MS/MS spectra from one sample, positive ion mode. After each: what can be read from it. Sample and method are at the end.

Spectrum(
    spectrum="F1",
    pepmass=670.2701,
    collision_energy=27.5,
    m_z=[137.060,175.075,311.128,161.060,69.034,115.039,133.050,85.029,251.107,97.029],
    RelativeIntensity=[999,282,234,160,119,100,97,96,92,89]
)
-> Tentatively COc1cc(C2Oc3c(OC)cc(C=CCO)cc3C2CO)ccc1OC1OC(CO)C(O)C(O)C1OC1OCC(O)(CO)C1O or a related isomer (C31H40O15, [M+NH4]+). Class: 2-arylbenzofuran flavonoids.
Ranked candidates for C31H40O15 [M+NH4]+: 0.34 COc1cc(C2Oc3c(OC)cc(C=CCO)cc3C2CO)ccc1OC1OC(CO)C(O)C(O)C1OC1OCC(O)(CO)C1O | 0.05 COc1cc(C2OCC3C(c4ccc(OC5OCC(O)(CO)C5O)c(OC)c4)OCC23)ccc1OC1OC(CO)C(O)C(O)C1O | 0.61 something else
Peak assignments: 251.107 = C17H15O2+ | 175.075 = C11H11O2+ | 161.060 = C10H9O2+ | 137.060 = C8H9O2+ | 133.050 = C5H9O4+ | 115.039 = C5H7O3+ | 97.029 = C5H5O2+ | 85.029 = C4H5O2+ | 69.034 = C4H5O+

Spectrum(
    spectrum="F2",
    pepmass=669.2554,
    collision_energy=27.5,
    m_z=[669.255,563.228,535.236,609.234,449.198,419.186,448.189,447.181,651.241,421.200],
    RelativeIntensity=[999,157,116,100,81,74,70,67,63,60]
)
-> Best ion formula, uncertain: C36H37N4O9+.
Peak assignments: 669.255 = precursor | 609.234 = C34H33N4O7+ | 563.228 = C32H35O9+ | 535.236 = C32H31N4O4+ | 447.181 = C27H27O6+ | 421.200 = C24H27N3O4+• | 419.186 = C26H27O5+

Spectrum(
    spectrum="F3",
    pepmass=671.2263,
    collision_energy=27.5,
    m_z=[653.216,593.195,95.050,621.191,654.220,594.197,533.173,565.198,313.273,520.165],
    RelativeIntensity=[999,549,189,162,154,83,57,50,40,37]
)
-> Tentative formulas, best first: C24H39N4O18+ (score 0.55, explains 85%). The first would be C24H38N4O18 as [M+H]+. If C24H39N4O18+: fragments: 653.216 C24H37N4O17+, 621.191 C23H33N4O16+, 593.195 C22H33N4O15+, 95.050 C6H7O+. Neutral losses: H2O to 653.216.

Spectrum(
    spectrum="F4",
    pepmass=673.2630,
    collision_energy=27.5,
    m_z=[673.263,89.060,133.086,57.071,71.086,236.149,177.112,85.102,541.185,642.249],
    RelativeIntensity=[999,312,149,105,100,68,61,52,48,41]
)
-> Small ions: 133.086 C6H13O3+, 89.060 C4H9O2+, 85.102 C6H13+. Often a marker: 133.086 (polyethylene glycol unit), 89.060 (polyethylene glycol unit); isomers are possible.

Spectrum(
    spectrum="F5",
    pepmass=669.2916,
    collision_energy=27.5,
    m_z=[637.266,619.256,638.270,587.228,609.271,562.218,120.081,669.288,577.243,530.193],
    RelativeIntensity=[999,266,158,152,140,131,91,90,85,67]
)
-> Ion C37H41N4O8+, likely [M+H]+ of C37H40N4O8; structure open. Class: Tetrapyrroles and derivatives.
Ranked candidates for C37H40N4O8 [M+H]+: 0.14 CCC1=C(C)c2cc3nc(c(CC(=O)O)c4[nH]c(cc5[nH]c(cc1n2)c(C(=O)OC)c5CC)c(C)c4C(=O)OC)C(CCC(=O)OC)=C3C | 0.86 something else
Peak assignments: 669.288 = precursor | 637.266 = C36H37N4O7+ | 619.256 = C36H35N4O6+ | 609.271 = C35H37N4O6+ | 587.228 = C32H33N3O8+• | 562.218 = C30H32N3O8+ | 530.193 = C29H28N3O7+ | 120.081 = C8H10N+

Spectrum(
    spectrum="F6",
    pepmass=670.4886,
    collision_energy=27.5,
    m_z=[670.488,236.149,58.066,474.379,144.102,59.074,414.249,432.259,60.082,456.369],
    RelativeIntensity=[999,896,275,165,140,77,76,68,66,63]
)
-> Small ions: 144.102 C7H14NO2+.

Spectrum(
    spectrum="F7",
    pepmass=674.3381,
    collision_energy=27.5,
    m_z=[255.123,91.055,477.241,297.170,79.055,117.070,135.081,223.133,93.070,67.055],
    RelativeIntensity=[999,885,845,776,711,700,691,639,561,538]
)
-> Small ions: 135.081 C9H11O+, 117.070 C9H9+, 93.070 C7H9+, 91.055 C7H7+, 79.055 C6H7+. Often a marker: 91.055 (benzyl or tropylium); isomers are possible.

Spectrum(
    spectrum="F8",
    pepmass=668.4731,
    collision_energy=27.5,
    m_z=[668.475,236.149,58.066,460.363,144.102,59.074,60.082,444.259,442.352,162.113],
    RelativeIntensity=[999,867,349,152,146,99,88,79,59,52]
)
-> Small ions: 162.113 C7H16NO3+, 144.102 C7H14NO2+.

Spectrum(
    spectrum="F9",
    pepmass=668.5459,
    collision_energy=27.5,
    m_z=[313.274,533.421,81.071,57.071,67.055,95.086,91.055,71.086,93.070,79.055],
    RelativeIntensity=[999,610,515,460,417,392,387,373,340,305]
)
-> Best ion formula, uncertain: C39H74NO7+.
Peak assignments: 313.274 = C19H37O3+ | 95.086 = C7H11+ | 93.070 = C7H9+ | 91.055 = C7H7+ | 81.071 = C6H9+ | 79.055 = C6H7+ | 71.086 = C5H11+ | 67.055 = C5H7+ | 57.071 = C4H9+

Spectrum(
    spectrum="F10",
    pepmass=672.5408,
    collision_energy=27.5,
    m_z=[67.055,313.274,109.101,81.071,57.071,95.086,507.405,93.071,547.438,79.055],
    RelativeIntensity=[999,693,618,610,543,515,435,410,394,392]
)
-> Ion C38H74NO8+, likely [M+NH4]+ of C38H70O8; structure open.
Peak assignments: 313.274 = C19H37O3+ | 109.101 = C8H13+ | 95.086 = C7H11+ | 93.071 = C7H9+ | 81.071 = C6H9+ | 79.055 = C6H7+ | 67.055 = C5H7+ | 57.071 = C4H9+

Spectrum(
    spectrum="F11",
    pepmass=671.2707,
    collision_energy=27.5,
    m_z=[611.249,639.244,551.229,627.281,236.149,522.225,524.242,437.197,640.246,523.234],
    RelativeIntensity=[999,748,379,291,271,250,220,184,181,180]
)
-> Best ion formula, uncertain: C36H39N4O9+.
Peak assignments: 627.281 = C35H39N4O7+ | 522.225 = C28H32N3O7+ | 236.149 = C10H22NO5+

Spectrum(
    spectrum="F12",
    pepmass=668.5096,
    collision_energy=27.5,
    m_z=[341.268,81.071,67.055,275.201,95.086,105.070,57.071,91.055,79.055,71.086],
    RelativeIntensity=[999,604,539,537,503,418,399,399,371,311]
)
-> Best ion formula, uncertain: C38H70NO8+.
Peak assignments: 341.268 = C20H37O4+ | 275.201 = C18H27O2+ | 105.070 = C8H9+ | 95.086 = C7H11+ | 91.055 = C7H7+ | 81.071 = C6H9+ | 79.055 = C6H7+ | 71.086 = C5H11+ | 67.055 = C5H7+ | 57.071 = C4H9+

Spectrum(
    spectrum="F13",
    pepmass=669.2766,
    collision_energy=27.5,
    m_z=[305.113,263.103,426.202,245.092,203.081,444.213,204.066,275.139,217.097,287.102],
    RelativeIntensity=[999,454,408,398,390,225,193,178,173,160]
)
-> Tentative formulas, best first: C33H41N4O11+ (score 0.08, explains 95%).

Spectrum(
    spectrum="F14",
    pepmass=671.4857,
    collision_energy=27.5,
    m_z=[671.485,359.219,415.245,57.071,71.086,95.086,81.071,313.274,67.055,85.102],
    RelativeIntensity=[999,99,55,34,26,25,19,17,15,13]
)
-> Best ion formula, uncertain: C39H68NaO7+.
Peak assignments: 671.485 = precursor | 359.219 = C20H32NaO4+ | 313.274 = C19H37O3+ | 95.086 = C7H11+ | 85.102 = C6H13+ | 81.071 = C6H9+ | 71.086 = C5H11+ | 67.055 = C5H7+ | 57.071 = C4H9+

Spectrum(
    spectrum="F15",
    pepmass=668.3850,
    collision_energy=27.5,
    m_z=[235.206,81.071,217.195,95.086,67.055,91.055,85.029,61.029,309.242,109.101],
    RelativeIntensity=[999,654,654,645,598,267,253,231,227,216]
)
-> Best ion formula, uncertain: C31H58NO14+.
Peak assignments: 309.242 = C19H33O3+ | 235.206 = C16H27O+ | 217.195 = C16H25+ | 109.101 = C8H13+ | 95.086 = C7H11+ | 91.055 = C7H7+ | 85.029 = C4H5O2+ | 81.071 = C6H9+ | 67.055 = C5H7+ | 61.029 = C2H5O2+

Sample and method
Study organism: Lygodium japonicum
MS platform: Q Exactive
Data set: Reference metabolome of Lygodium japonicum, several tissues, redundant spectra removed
